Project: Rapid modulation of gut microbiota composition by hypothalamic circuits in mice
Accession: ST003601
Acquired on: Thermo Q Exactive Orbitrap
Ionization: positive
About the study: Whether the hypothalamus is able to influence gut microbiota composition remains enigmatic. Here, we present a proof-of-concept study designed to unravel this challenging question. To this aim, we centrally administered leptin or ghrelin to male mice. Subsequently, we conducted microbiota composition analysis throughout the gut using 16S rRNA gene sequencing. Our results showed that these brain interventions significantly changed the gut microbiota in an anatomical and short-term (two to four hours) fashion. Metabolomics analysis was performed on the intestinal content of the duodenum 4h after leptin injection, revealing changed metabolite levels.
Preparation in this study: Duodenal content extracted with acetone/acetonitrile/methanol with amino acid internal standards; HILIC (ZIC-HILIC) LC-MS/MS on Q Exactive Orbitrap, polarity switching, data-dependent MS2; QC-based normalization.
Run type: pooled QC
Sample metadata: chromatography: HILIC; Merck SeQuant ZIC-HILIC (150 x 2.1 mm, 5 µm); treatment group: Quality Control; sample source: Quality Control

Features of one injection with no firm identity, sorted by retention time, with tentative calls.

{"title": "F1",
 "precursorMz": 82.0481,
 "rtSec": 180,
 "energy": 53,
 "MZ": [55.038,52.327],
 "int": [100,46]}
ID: The ion is C4H5N2+. The selected precursor is its M+1 isotope peak.

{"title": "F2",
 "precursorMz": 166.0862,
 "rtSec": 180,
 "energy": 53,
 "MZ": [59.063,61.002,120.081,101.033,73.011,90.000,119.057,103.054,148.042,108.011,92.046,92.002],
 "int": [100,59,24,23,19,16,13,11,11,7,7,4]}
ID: C9H12NO2+; most likely C9H11NO2 as [M+H]+. No structure assigned. Much of the strong signal is not assigned to this ion. The spectrum may be mixed.

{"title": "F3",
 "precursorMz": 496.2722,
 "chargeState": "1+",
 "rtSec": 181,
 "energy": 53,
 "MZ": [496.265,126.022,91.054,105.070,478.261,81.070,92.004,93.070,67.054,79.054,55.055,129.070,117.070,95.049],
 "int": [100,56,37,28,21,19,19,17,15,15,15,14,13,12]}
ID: Losses from the precursor: H2O to 478.261. By mass alone: 129.070 C10H9+, 117.070 C9H9+, 105.070 C8H9+, 95.049 C6H7O+, 93.070 C7H9+, 91.054 C7H7+, 81.070 C6H9+, 79.054 C6H7+, 67.054 C5H7+, 55.055 C4H7+. Often a marker: 91.054 (benzyl or tropylium); isomers are possible. Formula: undetermined. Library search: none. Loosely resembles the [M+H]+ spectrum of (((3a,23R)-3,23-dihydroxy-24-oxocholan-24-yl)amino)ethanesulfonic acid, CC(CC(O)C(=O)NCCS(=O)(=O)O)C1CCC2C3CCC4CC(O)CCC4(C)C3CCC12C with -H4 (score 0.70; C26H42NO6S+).

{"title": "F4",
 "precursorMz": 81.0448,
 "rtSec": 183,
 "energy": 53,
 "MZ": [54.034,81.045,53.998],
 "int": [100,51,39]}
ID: C4H5N2+; most likely C4H4N2 as [M+H]+. No structure assigned.
Peak formulas, by exact mass: m/z 54.034 C3H4N+; m/z 81.045 C4H5N2+ (precursor)
Possible structures for C4H4N2 [M+H]+ (probability): Pyrimidine, c1cncnc1 29%; Pyridazine, c1ccnnc1 7%; Pyrazine, c1cnccn1 7%; not listed 57%

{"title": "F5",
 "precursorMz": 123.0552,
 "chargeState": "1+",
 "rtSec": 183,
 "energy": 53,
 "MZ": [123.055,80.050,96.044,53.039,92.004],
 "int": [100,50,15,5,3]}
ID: [M+H]+ of C6H6N2O; probably Nicotinamide, NC(=O)c1cccnc1 or a near isomer.
Peak formulas, by exact mass: m/z 53.039 C4H5+; m/z 80.050 C5H6N+; m/z 96.044 C5H6NO+; m/z 123.055 C6H7N2O+ (precursor)
Possible structures for C6H6N2O [M+H]+ (probability): Nicotinamide, NC(=O)c1cccnc1 45%; not listed 55%

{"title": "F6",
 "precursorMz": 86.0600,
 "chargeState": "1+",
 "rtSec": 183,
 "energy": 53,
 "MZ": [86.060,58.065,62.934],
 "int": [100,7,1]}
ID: C4H8NO+; most likely C4H7NO as [M+H]+. No structure assigned. This scan alone may not settle the call.
Peak formulas, by exact mass: m/z 58.065 C3H8N+; m/z 86.060 C4H8NO+ (precursor)
Possible structures for C4H7NO [M+H]+ (probability): 2-Pyrrolidinone, OC1=NCCC1 15%; Methacrylamide, C=C(C)C(N)=O 6%; 3-ethylaziridin-2-one, CCC1NC1=O 5%; 3-iminobutan-2-one, CC(=N)C(C)=O 4%; not listed 70%

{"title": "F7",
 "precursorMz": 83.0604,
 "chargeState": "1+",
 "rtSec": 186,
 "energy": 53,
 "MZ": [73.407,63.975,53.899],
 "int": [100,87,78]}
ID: The ion is C4H7N2+. This scan alone may not settle the call. Much of the strong signal is not assigned to this ion.

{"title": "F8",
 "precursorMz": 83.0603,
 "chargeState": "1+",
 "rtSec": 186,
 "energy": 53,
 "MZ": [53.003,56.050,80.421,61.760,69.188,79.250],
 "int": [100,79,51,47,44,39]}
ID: C4H7N2+; most likely C4H6N2 as [M+H]+. No structure assigned. Much of the strong signal is not assigned to this ion.
